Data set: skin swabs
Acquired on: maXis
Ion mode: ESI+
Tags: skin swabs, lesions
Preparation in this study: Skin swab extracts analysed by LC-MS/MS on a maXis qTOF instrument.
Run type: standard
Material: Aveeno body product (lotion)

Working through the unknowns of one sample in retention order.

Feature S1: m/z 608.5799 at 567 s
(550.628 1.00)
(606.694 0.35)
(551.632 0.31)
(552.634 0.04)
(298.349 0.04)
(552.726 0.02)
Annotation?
Likely inorganic or metal-containing ion. (p = 0.80)

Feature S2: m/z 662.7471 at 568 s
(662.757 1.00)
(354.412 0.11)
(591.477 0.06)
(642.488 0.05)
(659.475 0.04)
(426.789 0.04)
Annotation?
[M]+ of C46H96N; probably di(docosyl)-dimethylazanium, CCCCCCCCCCCCCCCCCCCCCC[N+](C)(C)CCCCCCCCCCCCCCCCCCCCCC or a near isomer.

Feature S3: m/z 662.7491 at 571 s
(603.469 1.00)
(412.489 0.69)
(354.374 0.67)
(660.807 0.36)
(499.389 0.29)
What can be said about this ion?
Ion formula probably C46H96N+. This scan alone may not settle the call.

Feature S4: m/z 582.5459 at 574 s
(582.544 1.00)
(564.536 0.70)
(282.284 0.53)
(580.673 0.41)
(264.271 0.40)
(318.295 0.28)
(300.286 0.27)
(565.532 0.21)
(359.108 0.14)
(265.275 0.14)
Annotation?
Ion C36H72NO4+, likely [M+H]+ of C36H71NO4; structure open.

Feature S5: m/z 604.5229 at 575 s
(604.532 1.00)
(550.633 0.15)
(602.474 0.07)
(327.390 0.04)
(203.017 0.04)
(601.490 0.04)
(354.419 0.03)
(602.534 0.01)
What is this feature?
Ion formula C36H71NNaO4+; adduct and structure open. Another ion of the same compound would help confirm this.

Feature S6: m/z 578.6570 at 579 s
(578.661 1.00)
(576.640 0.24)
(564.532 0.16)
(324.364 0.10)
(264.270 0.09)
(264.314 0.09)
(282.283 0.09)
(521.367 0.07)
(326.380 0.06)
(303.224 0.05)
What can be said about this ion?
Ion formula probably C40H84N+. This scan alone may not settle the call.

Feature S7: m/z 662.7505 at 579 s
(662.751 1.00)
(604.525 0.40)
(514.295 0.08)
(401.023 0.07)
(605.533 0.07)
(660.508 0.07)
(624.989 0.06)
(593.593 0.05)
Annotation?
Ion formula probably C46H96N+. This scan alone may not settle the call.

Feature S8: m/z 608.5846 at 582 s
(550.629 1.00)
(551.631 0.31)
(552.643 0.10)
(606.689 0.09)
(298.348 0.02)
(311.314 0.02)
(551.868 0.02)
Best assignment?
Likely inorganic or metal-containing ion. (p = 0.80)
